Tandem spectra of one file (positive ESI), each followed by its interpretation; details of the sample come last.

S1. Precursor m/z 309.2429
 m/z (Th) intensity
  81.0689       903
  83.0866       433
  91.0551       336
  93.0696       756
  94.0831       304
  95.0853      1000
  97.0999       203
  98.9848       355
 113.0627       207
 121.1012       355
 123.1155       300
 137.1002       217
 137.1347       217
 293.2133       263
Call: The ion is C19H33O3+. Retention time: 246 s.

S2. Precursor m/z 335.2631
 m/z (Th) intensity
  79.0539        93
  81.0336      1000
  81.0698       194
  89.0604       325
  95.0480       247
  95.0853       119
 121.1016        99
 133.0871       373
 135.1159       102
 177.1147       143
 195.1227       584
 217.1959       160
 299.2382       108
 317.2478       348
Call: Fragments with one fitting formula: 135.1159 C10H15+, 121.1016 C9H13+, 95.0853 C7H11+, 81.0698 C6H9+, 81.0336 C5H5O+, 79.0539 C6H7+. Retention time: 246 s.

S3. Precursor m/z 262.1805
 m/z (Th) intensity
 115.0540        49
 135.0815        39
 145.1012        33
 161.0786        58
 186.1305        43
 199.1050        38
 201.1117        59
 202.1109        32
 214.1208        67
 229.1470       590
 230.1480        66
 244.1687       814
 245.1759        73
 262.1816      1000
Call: Precursor loses H2O to 244.1687. Fragments with one fitting formula: 115.0540 C9H7+. Retention time: 247 s.

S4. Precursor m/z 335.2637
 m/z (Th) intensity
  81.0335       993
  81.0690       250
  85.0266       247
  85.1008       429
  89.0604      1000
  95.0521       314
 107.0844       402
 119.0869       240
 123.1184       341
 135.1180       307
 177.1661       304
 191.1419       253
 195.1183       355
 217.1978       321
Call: Fragments with one fitting formula: 85.1008 C6H13+, 81.0690 C6H9+, 81.0335 C5H5O+. Retention time: 247 s.

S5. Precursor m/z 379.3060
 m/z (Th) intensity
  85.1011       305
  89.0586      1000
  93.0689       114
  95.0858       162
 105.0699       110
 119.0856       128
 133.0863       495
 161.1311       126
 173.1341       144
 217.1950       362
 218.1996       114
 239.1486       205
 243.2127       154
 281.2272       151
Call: Likely formula C20H42O6 ([M+H]+, ion C20H43O6+). This scan alone may not settle the call. (p = 0.84). Retention time: 247 s.
Fragment ions: 239.1486 C10H23O6+ loss of C10H20; 133.0863 C6H13O3+; 119.0856 C9H11+; 105.0699 C8H9+; 95.0858 C7H11+; 93.0689 C7H9+; 89.0586 C4H9O2+; 85.1011 C6H13+
Ranked candidates for C20H42O6 [M+H]+: 2-[2-[2-[2-(2-decoxyethoxy)ethoxy]ethoxy]ethoxy]ethanol, CCCCCCCCCCOCCOCCOCCOCCOCCO, p=27%; CC(C)CCCCCCCOCCOCCOCCOCCOCCO, p=7%; CCCCCCC(C)CCOCCOCCOCCOCCOCCO, p=6%; CCCCCCCC(C)COCCOCCOCCOCCOCCO, p=3%; CCCCCC(C)CCCOCCOCCOCCOCCOCCO, p=3%; not listed, p=54%

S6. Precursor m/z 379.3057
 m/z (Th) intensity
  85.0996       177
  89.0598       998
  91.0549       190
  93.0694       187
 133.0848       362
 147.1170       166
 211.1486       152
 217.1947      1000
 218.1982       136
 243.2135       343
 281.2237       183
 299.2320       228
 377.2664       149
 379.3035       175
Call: Likely formula C20H42O6 ([M+H]+, ion C20H43O6+). This scan alone may not settle the call. (p = 0.84). Retention time: 248 s.
Fragment ions: 379.3035 C20H43O6+ precursor; 147.1170 C11H15+; 133.0848 C6H13O3+; 93.0694 C7H9+; 91.0549 C7H7+; 89.0598 C4H9O2+
Ranked candidates for C20H42O6 [M+H]+: 2-[2-[2-[2-(2-decoxyethoxy)ethoxy]ethoxy]ethoxy]ethanol, CCCCCCCCCCOCCOCCOCCOCCOCCO, p=27%; CC(C)CCCCCCCOCCOCCOCCOCCOCCO, p=7%; CCCCCCC(C)CCOCCOCCOCCOCCOCCO, p=6%; CCCCCCCC(C)COCCOCCOCCOCCOCCO, p=3%; CCCCCC(C)CCCOCCOCCOCCOCCOCCO, p=3%; not listed, p=54%

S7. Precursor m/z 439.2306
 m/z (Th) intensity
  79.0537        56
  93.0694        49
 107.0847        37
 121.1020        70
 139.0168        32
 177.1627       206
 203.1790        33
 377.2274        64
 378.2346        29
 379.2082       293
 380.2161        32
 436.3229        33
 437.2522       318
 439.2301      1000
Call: Ion formula probably C21H36NaO8+. (p = 0.71). Retention time: 249 s.
Fragment ions: 439.2301 C21H36NaO8+ precursor; 379.2082 C19H32NaO6+ loss of C2H4O2; 377.2274 C20H34NaO5+ loss of CH2O3; 203.1790 C15H23+; 177.1627 C13H21+; 107.0847 C8H11+; 93.0694 C7H9+; 79.0537 C6H7+

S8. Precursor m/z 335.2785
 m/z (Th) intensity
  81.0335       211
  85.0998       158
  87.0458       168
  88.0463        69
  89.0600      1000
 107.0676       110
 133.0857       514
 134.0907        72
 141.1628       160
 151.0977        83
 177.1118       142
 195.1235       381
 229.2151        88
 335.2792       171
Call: Likely formula C18H38O5 ([M+H]+, ion C18H39O5+). This scan alone may not settle the call. (p = 0.89). Retention time: 250 s.
Fragment ions: 335.2792 C18H39O5+ precursor; 229.2151 C14H29O2+ loss of C4H10O3; 141.1628 C10H21+ loss of C8H18O5; 81.0335 C5H5O+
Ranked candidates for C18H38O5 [M+H]+: 2-[2-[2-(2-decoxyethoxy)ethoxy]ethoxy]ethanol, CCCCCCCCCCOCCOCCOCCOCCO, p=29%; 2-[2-[2-[2-(6-methylnonoxy)ethoxy]ethoxy]ethoxy]ethanol, CCCC(C)CCCCCOCCOCCOCCOCCO, p=4%; 2-[2-[2-[2-(4-methylnonoxy)ethoxy]ethoxy]ethoxy]ethanol, CCCCCC(C)CCCOCCOCCOCCOCCO, p=4%; 2-[2-[2-[2-(3-methylnonoxy)ethoxy]ethoxy]ethoxy]ethanol, CCCCCCC(C)CCOCCOCCOCCOCCO, p=3%; 2-[2-[2-[2-(2-methylnonoxy)ethoxy]ethoxy]ethoxy]ethanol, CCCCCCCC(C)COCCOCCOCCOCCO, p=3%; not listed, p=57%

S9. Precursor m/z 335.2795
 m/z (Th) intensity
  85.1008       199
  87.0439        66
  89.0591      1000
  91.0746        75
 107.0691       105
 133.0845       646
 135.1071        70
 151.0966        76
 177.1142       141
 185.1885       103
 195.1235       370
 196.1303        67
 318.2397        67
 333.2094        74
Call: Likely formula C18H38O5 ([M+H]+, ion C18H39O5+). This scan alone may not settle the call. (p = 0.89). Retention time: 251 s.
Fragment ions: 151.0966 C6H15O4+ loss of C12H24O; 107.0691 C4H11O3+; 91.0746 C4H11O2+; 87.0439 C4H7O2+; 85.1008 C6H13+
Ranked candidates for C18H38O5 [M+H]+: 2-[2-[2-(2-decoxyethoxy)ethoxy]ethoxy]ethanol, CCCCCCCCCCOCCOCCOCCOCCO, p=29%; 2-[2-[2-[2-(6-methylnonoxy)ethoxy]ethoxy]ethoxy]ethanol, CCCC(C)CCCCCOCCOCCOCCOCCO, p=4%; 2-[2-[2-[2-(4-methylnonoxy)ethoxy]ethoxy]ethoxy]ethanol, CCCCCC(C)CCCOCCOCCOCCOCCO, p=4%; 2-[2-[2-[2-(3-methylnonoxy)ethoxy]ethoxy]ethoxy]ethanol, CCCCCCC(C)CCOCCOCCOCCOCCO, p=3%; 2-[2-[2-[2-(2-methylnonoxy)ethoxy]ethoxy]ethoxy]ethanol, CCCCCCCC(C)COCCOCCOCCOCCO, p=3%; not listed, p=57%

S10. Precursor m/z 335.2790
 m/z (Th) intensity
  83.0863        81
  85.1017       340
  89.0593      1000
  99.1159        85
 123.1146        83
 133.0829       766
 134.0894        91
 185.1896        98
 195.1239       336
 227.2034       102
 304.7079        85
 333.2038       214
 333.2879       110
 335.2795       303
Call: Ion formula probably C18H39O5+. This scan alone may not settle the call. Retention time: 252 s.

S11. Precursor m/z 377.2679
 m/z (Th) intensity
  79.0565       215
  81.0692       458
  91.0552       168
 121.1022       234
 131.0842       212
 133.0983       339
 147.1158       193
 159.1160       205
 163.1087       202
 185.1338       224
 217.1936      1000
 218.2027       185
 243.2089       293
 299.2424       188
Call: The ion is C23H37O4+. Retention time: 253 s.

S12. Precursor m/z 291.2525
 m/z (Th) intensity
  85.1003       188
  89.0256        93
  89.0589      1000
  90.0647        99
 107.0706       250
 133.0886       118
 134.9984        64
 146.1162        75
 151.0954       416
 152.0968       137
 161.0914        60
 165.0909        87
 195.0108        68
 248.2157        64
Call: Likely formula C16H34O4 ([M+H]+, ion C16H35O4+). This scan alone may not settle the call. (p = 0.85). Retention time: 253 s.
Fragment ions: 151.0954 C6H15O4+ loss of C10H20; 107.0706 C4H11O3+ loss of C12H24O; 85.1003 C6H13+
Ranked candidates for C16H34O4 [M+H]+: 2-[2-(2-decoxyethoxy)ethoxy]ethanol, CCCCCCCCCCOCCOCCOCCO, p=35%; 2-[2-[2-(3-methylnonoxy)ethoxy]ethoxy]ethanol, CCCCCCC(C)CCOCCOCCOCCO, p=3%; not listed, p=62%

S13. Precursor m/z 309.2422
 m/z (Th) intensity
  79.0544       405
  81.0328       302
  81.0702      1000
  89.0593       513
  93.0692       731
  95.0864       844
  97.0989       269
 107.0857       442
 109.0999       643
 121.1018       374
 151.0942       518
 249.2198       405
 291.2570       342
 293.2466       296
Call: The ion is C19H33O3+. This scan alone may not settle the call. Retention time: 254 s.

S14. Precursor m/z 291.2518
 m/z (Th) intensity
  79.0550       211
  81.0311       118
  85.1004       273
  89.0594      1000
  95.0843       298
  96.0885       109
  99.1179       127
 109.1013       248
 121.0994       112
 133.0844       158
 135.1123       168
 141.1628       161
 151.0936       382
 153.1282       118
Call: Ion formula probably C16H35O4+. Class: Organooxygen compounds. (p = 0.58). Retention time: 254 s.
Fragment ions: 141.1628 C10H21+ loss of C6H14O4; 109.1013 C8H13+ loss of C8H22O4; 85.1004 C6H13+; 79.0550 C6H7+
Ranked candidates for C16H34O4 [M+H]+: 2-[2-(2-decoxyethoxy)ethoxy]ethanol, CCCCCCCCCCOCCOCCOCCO, p=21%; not listed, p=79%

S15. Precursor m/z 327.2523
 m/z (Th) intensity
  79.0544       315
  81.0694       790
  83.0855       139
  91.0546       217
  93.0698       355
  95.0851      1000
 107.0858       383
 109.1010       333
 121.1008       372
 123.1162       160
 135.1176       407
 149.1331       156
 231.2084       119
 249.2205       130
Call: Likely formula C19H34O4 ([M+H]+, ion C19H35O4+). Class: Fatty Acyls. (p = 0.82). Retention time: 255 s.
Fragment ions: 249.2205 C17H29O+ loss of C2H6O3; 149.1331 C11H17+ loss of C8H18O4; 123.1162 C9H15+; 121.1008 C9H13+; 109.1010 C8H13+; 107.0858 C8H11+; 95.0851 C7H11+; 93.0698 C7H9+; 91.0546 C7H7+; 83.0855 C6H11+; 81.0694 C6H9+; 79.0544 C6H7+
Ranked candidates for C19H34O4 [M+H]+: Avocadyne Acetate, C#CCCCCCCCCCCCC(O)CC(O)COC(C)=O, p=30%; 1,2-dihydroxyheptadec-16-yn-4-yl acetate, C#CCCCCCCCCCCCC(CC(O)CO)OC(C)=O, p=5%; not listed, p=65%

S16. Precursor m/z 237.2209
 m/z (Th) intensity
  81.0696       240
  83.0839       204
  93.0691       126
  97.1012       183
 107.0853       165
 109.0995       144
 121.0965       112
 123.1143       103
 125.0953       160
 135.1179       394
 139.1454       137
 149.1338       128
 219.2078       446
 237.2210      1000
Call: The ion is C16H29O+. Retention time: 257 s.

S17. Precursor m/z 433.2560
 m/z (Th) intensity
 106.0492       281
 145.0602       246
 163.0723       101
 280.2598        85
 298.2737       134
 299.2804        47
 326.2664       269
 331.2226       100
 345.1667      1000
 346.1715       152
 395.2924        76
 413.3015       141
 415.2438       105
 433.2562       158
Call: Precursor loses H2O to 415.2438. Fragments with one fitting formula: 145.0602 C5H9N2O3+, 106.0492 C3H8NO3+. Retention time: 258 s.

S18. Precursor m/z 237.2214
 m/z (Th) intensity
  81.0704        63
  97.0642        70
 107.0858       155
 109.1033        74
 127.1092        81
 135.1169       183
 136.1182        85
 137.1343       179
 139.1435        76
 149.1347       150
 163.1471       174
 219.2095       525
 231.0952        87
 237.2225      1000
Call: Precursor loses H2O to 219.2095. Fragments with one fitting formula: 163.1471 C12H19+, 135.1169 C10H15+, 107.0858 C8H11+, 81.0704 C6H9+. Retention time: 260 s.

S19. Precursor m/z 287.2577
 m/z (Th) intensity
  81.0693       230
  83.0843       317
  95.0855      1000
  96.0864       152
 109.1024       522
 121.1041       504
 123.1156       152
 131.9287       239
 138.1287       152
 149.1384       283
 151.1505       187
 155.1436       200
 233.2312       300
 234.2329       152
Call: The ion is C17H35O3+. Some main peaks are unassigned, so the spectrum may be mixed. Retention time: 260 s.

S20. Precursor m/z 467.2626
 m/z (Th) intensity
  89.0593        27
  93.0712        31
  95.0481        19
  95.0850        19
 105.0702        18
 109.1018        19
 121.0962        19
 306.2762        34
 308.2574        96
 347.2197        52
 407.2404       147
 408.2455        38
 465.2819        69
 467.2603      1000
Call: Ion formula probably C23H40NaO8+. This scan alone may not settle the call. Retention time: 260 s.

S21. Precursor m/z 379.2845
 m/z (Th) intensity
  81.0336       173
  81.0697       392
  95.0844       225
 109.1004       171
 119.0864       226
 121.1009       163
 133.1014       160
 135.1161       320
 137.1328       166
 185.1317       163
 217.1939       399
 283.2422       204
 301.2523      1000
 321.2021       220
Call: Likely formula C23H38O4 ([M+H]+, ion C23H39O4+). (p = 0.72). Retention time: 260 s.
Fragment ions: 301.2523 C21H33O+ loss of C2H6O3; 283.2422 C21H31+ loss of C2H8O4; 217.1939 C16H25+ loss of C7H14O4; 185.1317 C14H17+ loss of C9H22O4; 137.1328 C10H17+; 135.1161 C10H15+; 133.1014 C10H13+; 121.1009 C9H13+; 109.1004 C8H13+; 95.0844 C7H11+; 81.0697 C6H9+; 81.0336 C5H5O+
Ranked candidates for C23H38O4 [M+H]+: Persenone A, CCCCCC=CCC=CCCCCCC=CC(=O)CC(O)COC(C)=O, p=10%; not listed, p=90%

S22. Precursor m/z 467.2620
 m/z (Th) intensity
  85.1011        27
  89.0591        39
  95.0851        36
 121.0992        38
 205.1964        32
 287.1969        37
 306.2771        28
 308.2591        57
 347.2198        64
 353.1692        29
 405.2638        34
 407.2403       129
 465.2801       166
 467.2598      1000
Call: Ion formula probably C23H40NaO8+. This scan alone may not settle the call. Retention time: 260 s.

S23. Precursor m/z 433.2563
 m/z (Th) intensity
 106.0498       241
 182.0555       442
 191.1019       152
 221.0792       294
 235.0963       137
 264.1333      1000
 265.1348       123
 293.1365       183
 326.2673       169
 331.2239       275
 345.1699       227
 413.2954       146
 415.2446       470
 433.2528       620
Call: Precursor loses H2O to 415.2446. Fragments with one fitting formula: 106.0498 C3H8NO3+. Retention time: 261 s.

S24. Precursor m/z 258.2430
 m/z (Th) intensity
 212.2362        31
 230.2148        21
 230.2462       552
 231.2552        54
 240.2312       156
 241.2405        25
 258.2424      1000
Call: Likely formula C15H31NO2 ([M+H]+, ion C15H32NO2+). Retention time: 262 s.

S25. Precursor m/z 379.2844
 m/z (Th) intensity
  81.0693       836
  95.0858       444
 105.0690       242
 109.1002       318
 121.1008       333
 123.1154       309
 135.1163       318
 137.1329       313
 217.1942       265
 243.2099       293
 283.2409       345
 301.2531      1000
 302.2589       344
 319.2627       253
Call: Likely formula C23H38O4 ([M+H]+, ion C23H39O4+). (p = 0.84). Retention time: 262 s.
Fragment ions: 319.2627 C21H35O2+ loss of C2H4O2; 301.2531 C21H33O+ loss of C2H6O3; 283.2409 C21H31+ loss of C2H8O4; 243.2099 C18H27+ loss of C5H12O4; 217.1942 C16H25+ loss of C7H14O4; 137.1329 C10H17+; 135.1163 C10H15+; 121.1008 C9H13+; 109.1002 C8H13+; 105.0690 C8H9+; 95.0858 C7H11+; 81.0693 C6H9+
Ranked candidates for C23H38O4 [M+H]+: Persenone A, CCCCCC=CCC=CCCCCCC=CC(=O)CC(O)COC(C)=O, p=21%; C=C1CCC2C(C)(C)CCCC2(C)C1CCC(C)=CC(=O)OC(CO)CO, p=3%; not listed, p=76%

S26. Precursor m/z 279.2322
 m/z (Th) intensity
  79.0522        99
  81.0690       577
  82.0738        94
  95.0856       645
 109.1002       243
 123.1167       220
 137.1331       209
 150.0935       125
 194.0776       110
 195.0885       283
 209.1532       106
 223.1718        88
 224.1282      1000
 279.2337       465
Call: The ion is C18H31O2+. (p = 1.00). Retention time: 263 s.
Fragment ions: 279.2337 C18H31O2+ precursor; 209.1532 C13H21O2+ loss of C5H10; 137.1331 C10H17+ loss of C8H14O2; 123.1167 C9H15+ loss of C9H16O2; 109.1002 C8H13+ loss of C10H18O2; 95.0856 C7H11+ loss of C11H20O2; 81.0690 C6H9+ loss of C12H22O2

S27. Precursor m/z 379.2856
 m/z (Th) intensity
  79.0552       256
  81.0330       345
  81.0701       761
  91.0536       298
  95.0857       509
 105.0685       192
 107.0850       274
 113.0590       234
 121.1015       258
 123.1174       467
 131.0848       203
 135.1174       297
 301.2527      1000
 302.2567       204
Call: Likely formula C23H38O4 ([M+H]+, ion C23H39O4+). (p = 0.77). Retention time: 263 s.
Fragment ions: 301.2527 C21H33O+ loss of C2H6O3; 135.1174 C10H15+; 131.0848 C10H11+; 123.1174 C9H15+; 121.1015 C9H13+; 113.0590 C6H9O2+; 107.0850 C8H11+; 95.0857 C7H11+; 91.0536 C7H7+; 81.0701 C6H9+; 81.0330 C5H5O+
Ranked candidates for C23H38O4 [M+H]+: Persenone A, CCCCCC=CCC=CCCCCCC=CC(=O)CC(O)COC(C)=O, p=17%; not listed, p=83%

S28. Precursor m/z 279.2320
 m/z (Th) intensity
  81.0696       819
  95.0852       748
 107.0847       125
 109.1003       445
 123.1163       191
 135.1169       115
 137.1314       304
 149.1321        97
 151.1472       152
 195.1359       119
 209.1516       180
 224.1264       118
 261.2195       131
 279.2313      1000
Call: Probably FA 18:3, C18H30O2, as [M+H]+. (p = 0.81). Retention time: 264 s.
Fragment ions: 279.2313 C18H31O2+ precursor; 261.2195 C18H29O+ loss of H2O; 151.1472 C11H19+ loss of C7H12O2; 149.1321 C11H17+ loss of C7H14O2; 137.1314 C10H17+ loss of C8H14O2; 135.1169 C10H15+ loss of C8H16O2; 123.1163 C9H15+ loss of C9H16O2; 109.1003 C8H13+ loss of C10H18O2; 107.0847 C8H11+ loss of C10H20O2; 95.0852 C7H11+ loss of C11H20O2; 81.0696 C6H9+ loss of C12H22O2

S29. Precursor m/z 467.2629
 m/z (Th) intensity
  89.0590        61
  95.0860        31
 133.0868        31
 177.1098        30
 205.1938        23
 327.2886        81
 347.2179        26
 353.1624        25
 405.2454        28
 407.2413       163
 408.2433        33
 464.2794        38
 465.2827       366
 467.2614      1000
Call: Ion formula probably C23H40NaO8+. This scan alone may not settle the call. Retention time: 267 s.

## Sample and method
Sample origin: Homo sapiens
MS platform: maXis
Study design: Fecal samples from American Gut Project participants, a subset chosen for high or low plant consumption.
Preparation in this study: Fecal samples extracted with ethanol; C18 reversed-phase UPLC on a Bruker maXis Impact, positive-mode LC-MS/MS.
This injection: method: C18 RP-UPLC, Bruker maXis Impact, positive mode; extract: ethanol; material: feces
Project: AGP high/low plant consumption subset
Repository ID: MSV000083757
